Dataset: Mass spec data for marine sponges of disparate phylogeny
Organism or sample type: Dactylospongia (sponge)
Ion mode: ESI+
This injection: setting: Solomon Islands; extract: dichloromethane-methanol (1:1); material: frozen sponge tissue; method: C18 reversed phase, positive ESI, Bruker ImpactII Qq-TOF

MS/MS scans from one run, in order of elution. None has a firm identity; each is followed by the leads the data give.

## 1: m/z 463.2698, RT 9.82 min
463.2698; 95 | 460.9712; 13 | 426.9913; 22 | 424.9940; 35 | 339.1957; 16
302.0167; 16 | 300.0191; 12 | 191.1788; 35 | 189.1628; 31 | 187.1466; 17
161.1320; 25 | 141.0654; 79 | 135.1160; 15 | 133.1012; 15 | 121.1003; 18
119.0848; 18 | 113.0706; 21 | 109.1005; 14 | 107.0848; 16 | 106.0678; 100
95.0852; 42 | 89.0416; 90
Low-mass fragments fit 161.1320 C12H17+, 113.0706 C5H9N2O+, 95.0852 C7H11+. Formula: undetermined. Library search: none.

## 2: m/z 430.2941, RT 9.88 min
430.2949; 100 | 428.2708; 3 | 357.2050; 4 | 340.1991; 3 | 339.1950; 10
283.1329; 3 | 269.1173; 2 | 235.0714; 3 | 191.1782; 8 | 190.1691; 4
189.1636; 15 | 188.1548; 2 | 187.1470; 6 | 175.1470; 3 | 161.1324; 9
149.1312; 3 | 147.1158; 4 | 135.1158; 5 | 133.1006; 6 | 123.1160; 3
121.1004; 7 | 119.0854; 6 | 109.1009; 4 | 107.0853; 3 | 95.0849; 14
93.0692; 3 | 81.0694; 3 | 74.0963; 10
Ion C26H40NO4+, likely [M+H]+ of C26H39NO4; structure open.

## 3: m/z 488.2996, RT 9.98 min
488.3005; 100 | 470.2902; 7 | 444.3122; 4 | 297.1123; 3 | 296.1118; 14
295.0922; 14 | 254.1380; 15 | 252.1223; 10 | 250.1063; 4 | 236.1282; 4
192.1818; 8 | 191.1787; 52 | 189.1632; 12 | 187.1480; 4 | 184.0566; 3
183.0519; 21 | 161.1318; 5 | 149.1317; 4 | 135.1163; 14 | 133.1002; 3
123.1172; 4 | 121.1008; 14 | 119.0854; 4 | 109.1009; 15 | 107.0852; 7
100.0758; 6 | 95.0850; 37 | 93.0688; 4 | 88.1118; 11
Losses from the precursor: H2O to 470.2902. Best ion formula, uncertain: C28H42NO6+.

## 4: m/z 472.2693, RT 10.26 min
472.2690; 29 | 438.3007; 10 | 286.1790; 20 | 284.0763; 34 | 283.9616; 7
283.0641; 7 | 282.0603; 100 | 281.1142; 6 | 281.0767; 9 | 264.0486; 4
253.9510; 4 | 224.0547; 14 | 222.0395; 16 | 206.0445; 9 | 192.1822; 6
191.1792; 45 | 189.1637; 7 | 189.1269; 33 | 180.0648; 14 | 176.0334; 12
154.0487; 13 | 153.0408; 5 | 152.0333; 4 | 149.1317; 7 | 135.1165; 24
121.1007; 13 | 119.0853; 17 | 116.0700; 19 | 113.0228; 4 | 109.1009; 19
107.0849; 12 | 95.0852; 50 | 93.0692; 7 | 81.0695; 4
Low-mass fragments fit 116.0700 C5H10NO2+, 109.1009 C8H13+, 95.0852 C7H11+. Formula: undetermined. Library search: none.

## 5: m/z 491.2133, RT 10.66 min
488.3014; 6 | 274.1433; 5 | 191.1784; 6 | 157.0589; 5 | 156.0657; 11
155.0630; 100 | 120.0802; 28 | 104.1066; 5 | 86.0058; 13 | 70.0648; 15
Low-mass fragments fit 104.1066 C5H14NO+, 70.0648 C4H8N+. Formula: undetermined. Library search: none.

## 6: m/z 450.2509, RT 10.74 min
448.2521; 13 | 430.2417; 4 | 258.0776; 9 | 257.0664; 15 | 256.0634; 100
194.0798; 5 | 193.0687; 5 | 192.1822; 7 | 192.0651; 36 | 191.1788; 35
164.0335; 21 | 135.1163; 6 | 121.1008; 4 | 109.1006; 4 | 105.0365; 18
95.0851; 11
Low-mass fragments fit 95.0851 C7H11+. Formula: undetermined. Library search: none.

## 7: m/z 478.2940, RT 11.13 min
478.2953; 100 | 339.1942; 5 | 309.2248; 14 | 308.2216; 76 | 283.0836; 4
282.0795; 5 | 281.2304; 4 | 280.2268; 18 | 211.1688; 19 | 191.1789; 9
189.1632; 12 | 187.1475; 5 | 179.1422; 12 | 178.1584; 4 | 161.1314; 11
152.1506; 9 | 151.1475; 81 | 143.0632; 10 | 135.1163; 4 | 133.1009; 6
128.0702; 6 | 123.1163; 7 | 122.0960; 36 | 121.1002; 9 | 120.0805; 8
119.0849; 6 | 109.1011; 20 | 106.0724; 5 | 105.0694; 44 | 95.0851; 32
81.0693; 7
Best ion formula, uncertain: C28H41NNaO4+. This ion alone may not settle the call.

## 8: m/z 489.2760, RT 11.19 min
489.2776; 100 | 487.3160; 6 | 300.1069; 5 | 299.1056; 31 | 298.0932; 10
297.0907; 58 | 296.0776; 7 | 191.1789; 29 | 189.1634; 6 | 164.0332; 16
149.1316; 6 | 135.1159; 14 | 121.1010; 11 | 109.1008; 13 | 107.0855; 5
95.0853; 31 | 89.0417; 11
Low-mass fragments fit 109.1008 C8H13+, 107.0855 C8H11+, 95.0853 C7H11+. Formula: undetermined. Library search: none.

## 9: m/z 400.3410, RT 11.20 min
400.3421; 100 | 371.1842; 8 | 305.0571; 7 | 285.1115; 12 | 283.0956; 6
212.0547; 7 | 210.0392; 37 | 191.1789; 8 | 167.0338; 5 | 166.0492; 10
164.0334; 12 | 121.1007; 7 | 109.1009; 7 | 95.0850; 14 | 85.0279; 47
Best ion formula, uncertain: C23H46NO4+.

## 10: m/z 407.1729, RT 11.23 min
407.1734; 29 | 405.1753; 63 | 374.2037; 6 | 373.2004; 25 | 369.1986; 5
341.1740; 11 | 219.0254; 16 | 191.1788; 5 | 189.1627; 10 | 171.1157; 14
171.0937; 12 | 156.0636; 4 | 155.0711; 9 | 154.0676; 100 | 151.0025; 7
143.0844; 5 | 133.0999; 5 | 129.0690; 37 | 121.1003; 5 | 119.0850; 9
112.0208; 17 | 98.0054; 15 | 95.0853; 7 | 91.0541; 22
Low-mass fragments fit 119.0850 C9H11+, 95.0853 C7H11+, 91.0541 C7H7+. Formula: undetermined. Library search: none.

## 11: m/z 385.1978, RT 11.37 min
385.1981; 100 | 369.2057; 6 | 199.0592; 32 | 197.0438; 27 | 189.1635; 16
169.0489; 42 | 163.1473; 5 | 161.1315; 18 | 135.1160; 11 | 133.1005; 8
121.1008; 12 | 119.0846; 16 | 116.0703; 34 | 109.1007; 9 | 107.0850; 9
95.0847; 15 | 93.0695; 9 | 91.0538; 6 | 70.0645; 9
Low-mass fragments fit 116.0703 C5H10NO2+, 109.1007 C8H13+, 70.0645 C4H8N+. Formula candidates: C18H29N2O7+ (score 0.19, explains 96%). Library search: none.

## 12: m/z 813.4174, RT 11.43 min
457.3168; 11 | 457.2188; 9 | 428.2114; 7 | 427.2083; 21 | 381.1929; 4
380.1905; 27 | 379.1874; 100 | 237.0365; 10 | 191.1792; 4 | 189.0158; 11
Best ion formula, uncertain: C46H62NaO11+. This ion alone may not settle the call.

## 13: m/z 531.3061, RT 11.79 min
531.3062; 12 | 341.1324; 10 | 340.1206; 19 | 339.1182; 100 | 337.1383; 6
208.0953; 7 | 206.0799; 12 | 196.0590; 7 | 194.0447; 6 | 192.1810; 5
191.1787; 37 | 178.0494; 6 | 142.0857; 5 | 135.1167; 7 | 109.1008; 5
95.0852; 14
Low-mass fragments fit 109.1008 C8H13+, 95.0852 C7H11+. Formula: undetermined. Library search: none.

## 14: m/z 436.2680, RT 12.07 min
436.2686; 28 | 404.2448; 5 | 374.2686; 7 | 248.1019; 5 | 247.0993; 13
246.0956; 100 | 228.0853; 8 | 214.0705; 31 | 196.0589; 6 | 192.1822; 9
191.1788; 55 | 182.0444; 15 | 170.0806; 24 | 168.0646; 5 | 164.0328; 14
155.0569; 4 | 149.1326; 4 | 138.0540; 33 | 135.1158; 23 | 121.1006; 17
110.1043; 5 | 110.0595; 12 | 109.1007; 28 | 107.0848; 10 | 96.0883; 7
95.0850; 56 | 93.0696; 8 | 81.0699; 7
Fragments: 246.0956 C10H16NO6+, 214.0705 C9H12NO5+, 138.0540 C7H8NO2+, 95.0850 C7H11+. Best ion formula, uncertain: C24H38NO6+.

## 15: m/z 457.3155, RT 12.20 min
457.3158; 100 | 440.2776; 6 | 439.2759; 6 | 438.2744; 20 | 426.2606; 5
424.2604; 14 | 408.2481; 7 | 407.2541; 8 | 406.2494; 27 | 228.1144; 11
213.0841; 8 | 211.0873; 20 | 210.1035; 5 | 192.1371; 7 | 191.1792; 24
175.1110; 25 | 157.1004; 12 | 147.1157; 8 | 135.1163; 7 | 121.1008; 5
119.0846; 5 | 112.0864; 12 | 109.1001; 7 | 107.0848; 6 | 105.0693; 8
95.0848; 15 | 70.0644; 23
Low-mass fragments fit 70.0644 C4H8N+. Formula: undetermined. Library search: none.

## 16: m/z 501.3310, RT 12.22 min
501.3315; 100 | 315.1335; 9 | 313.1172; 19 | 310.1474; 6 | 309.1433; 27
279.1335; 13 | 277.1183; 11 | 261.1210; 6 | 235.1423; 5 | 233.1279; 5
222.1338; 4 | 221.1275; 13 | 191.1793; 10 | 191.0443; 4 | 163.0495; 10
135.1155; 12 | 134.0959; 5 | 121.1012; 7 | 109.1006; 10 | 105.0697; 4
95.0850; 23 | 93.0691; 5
Low-mass fragments fit 134.0959 C9H12N+, 105.0697 C8H9+, 95.0850 C7H11+. Formula candidates: C29H45N2O5+ (score 0.35, explains 89%). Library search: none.
